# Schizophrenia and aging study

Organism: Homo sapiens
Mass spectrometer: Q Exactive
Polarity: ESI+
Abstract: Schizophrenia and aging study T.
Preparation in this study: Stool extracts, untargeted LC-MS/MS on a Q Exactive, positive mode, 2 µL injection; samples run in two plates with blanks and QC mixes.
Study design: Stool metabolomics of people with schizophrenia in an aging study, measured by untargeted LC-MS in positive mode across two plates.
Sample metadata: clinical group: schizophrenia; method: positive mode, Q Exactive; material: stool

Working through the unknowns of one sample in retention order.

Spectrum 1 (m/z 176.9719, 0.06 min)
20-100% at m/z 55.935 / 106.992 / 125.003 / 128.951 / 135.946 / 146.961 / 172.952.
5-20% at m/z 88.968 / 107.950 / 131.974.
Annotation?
Likely inorganic or metal-containing ion.

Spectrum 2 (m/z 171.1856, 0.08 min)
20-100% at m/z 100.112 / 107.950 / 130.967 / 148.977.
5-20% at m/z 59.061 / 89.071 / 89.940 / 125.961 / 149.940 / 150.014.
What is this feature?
The ion is C10H23N2+. A better scan would help confirm this. Some main peaks are unassigned, so the spectrum may be mixed.

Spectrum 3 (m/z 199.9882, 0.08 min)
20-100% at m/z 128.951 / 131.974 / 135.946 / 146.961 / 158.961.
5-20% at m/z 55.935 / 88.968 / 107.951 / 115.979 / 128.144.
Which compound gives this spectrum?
Likely inorganic or metal-containing ion.

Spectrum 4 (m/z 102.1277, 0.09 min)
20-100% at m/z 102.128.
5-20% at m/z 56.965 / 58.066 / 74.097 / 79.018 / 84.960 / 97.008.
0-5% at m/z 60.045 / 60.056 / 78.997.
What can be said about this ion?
Ion C6H16N+, likely [M+H]+ of C6H15N; structure open.

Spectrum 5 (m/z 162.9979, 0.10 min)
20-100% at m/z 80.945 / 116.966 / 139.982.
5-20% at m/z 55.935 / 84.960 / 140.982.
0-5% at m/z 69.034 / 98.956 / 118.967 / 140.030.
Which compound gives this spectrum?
Likely inorganic or metal-containing ion.

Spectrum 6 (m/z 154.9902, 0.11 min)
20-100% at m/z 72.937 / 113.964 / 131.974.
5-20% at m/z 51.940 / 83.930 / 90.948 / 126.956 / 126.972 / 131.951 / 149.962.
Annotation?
Likely inorganic or metal-containing ion.

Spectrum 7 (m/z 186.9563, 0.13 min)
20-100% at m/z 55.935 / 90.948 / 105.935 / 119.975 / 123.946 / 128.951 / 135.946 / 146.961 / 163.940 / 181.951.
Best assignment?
Likely inorganic or metal-containing ion.

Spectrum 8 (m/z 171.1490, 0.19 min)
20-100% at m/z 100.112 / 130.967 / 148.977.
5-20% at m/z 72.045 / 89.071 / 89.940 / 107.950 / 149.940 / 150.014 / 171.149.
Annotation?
Ion C9H19N2O+, likely [M+H]+ of C9H18N2O; structure open. Some main peaks are unassigned, so the spectrum may be mixed.

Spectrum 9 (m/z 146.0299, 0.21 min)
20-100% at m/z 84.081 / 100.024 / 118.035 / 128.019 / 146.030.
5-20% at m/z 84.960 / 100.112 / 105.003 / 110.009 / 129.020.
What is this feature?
Reads as magnesium adduct ion (MgC3H8NO4+).

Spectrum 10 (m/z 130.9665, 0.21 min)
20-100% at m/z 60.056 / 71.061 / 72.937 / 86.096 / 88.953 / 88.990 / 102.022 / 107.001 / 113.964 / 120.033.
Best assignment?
Reads as iron adduct ion (FeC2H5NO2+). A better scan would help confirm this.

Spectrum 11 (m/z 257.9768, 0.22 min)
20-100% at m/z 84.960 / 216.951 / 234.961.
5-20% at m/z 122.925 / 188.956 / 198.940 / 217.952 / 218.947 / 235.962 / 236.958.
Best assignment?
Likely inorganic or metal-containing ion.

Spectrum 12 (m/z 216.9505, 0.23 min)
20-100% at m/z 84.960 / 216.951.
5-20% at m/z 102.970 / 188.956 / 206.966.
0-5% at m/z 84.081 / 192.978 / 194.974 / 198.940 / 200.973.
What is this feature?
Likely inorganic or metal-containing ion.

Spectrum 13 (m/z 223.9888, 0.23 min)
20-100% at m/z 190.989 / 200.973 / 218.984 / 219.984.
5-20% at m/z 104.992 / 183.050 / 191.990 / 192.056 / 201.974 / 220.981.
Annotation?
Likely metal adduct ion.

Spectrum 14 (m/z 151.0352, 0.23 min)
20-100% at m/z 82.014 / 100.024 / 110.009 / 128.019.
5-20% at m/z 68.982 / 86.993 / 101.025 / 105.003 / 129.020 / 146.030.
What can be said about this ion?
Reads as magnesium adduct ion (MgC5H7N2O2+).

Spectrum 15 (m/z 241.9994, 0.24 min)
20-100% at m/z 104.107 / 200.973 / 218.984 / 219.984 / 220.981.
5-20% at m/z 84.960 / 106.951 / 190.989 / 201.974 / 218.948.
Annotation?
Likely inorganic or metal-containing ion.

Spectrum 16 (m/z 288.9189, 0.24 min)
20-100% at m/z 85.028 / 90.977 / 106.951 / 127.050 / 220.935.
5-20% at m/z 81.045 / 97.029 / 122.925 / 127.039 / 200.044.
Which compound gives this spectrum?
Likely inorganic or metal-containing ion. A better scan would help confirm this.

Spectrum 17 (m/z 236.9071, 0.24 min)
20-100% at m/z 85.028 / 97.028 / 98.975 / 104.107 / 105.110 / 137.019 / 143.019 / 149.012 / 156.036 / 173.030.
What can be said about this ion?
Likely inorganic or metal-containing ion. A better scan would help confirm this.

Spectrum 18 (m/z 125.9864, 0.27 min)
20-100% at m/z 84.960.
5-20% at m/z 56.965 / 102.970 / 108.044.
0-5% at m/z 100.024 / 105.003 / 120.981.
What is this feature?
Reads as calcium adduct ion (CaC3H4NO2+).

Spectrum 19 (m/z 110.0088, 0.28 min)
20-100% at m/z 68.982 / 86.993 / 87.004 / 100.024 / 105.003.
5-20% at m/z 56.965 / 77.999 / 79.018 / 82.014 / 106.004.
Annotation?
Reads as magnesium adduct ion (MgC3H4NO2+).

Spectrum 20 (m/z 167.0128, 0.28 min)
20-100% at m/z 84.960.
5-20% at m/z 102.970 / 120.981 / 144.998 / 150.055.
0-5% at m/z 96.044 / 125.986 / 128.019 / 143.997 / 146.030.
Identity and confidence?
Likely inorganic or metal-containing ion.

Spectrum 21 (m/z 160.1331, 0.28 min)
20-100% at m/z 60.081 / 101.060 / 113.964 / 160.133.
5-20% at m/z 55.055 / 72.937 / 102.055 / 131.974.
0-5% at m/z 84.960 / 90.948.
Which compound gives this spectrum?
The ion is C8H18NO2+. A better scan would help confirm this.
Annotated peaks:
  55.055 = C4H7+
  60.081 = C3H10N+
  101.060 = C5H9O2+ (C3H9N lost)
  102.055 = C4H8NO2+ (C4H10 lost)
  160.133 = precursor

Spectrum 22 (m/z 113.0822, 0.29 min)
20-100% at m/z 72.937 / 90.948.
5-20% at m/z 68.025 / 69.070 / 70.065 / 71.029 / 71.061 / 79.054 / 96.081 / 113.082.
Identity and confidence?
Ion C4H9N4+, likely [M+H]+ of C4H8N4; structure open. Some main peaks are unassigned, so the spectrum may be mixed.

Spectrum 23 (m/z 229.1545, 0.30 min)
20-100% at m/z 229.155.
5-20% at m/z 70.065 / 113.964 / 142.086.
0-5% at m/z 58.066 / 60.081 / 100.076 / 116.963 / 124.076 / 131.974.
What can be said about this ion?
[M]+ of C11H21N2O3; best candidate, uncertain: Tmap, CC(C(=O)N1CCCC1C(=O)[O-])[N+](C)(C)C. Likely class: Carboxylic acids and derivatives.
Possible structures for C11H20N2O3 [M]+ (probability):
  Tmap, CC(C(=O)N1CCCC1C(=O)[O-])[N+](C)(C)C 0.68
  not listed 0.32
Annotated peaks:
  58.066 = C3H8N+
  60.081 = C3H10N+
  70.065 = C4H8N+
  100.076 = C5H10NO+
  124.076 = C7H10NO+
  142.086 = C7H12NO2+ (C4H9NO lost)
  229.155 = precursor

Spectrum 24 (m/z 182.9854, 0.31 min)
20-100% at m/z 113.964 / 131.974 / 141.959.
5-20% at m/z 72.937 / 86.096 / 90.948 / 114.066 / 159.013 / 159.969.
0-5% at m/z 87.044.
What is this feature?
Likely inorganic or metal-containing ion.

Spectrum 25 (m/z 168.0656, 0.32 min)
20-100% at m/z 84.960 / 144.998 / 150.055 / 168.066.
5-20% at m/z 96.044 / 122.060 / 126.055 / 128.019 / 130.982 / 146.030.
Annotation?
Ion C8H10NO3+, likely [M+H]+ of C8H9NO3; structure open.

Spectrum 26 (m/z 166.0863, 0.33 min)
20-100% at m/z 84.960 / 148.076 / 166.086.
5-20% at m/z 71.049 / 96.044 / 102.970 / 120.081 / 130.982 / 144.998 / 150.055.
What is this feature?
The ion is C9H12NO2+.

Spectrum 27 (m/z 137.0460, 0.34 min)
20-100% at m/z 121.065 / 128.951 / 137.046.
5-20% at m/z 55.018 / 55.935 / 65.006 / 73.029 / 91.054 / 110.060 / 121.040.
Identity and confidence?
The ion is C5H5N4O+. A better scan would help confirm this. Some main peaks are unassigned, so the spectrum may be mixed.

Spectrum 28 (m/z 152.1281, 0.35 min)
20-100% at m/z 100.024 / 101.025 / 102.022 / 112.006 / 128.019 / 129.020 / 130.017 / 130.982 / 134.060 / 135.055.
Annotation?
Ion formula probably C6H18NO3+. This spectrum alone may not be enough to confirm it. Some main peaks are unassigned, so the spectrum may be mixed.

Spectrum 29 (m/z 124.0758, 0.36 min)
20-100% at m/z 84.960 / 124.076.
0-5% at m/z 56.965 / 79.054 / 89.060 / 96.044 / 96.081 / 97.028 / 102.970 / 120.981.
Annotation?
The ion is C7H10NO+. A better scan would help confirm this.

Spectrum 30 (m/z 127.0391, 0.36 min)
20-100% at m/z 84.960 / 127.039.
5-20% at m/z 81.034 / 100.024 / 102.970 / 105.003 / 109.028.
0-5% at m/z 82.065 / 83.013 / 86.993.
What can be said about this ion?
Ion formula probably C6H7O3+.

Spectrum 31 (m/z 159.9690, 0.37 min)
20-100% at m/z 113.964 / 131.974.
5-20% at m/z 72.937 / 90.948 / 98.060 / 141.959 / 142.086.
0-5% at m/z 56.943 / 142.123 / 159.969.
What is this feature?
Likely inorganic or metal-containing ion.

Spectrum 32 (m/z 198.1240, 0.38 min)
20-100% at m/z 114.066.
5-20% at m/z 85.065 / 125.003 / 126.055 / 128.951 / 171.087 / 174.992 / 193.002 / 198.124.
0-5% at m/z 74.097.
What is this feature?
Ion formula probably C9H16N3O2+. This spectrum alone may not be enough to confirm it.
Annotated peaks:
  74.097 = C4H12N+
  85.065 = C5H9O+
  114.066 = C4H8N3O+ (C5H8O lost)
  126.055 = C6H8NO2+ (C3H8N2 lost)
  198.124 = precursor

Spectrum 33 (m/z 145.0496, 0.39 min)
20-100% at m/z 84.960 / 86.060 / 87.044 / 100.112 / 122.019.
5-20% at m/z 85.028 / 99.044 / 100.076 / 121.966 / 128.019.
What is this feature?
The ion is C6H9O4+. Some main peaks are unassigned, so the spectrum may be mixed.

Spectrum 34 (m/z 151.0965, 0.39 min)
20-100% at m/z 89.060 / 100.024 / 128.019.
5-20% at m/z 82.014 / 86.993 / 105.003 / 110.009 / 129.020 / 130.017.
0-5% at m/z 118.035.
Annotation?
Likely Triethylene glycol, OCCOCCOCCO (C6H14O4, [M+H]+).
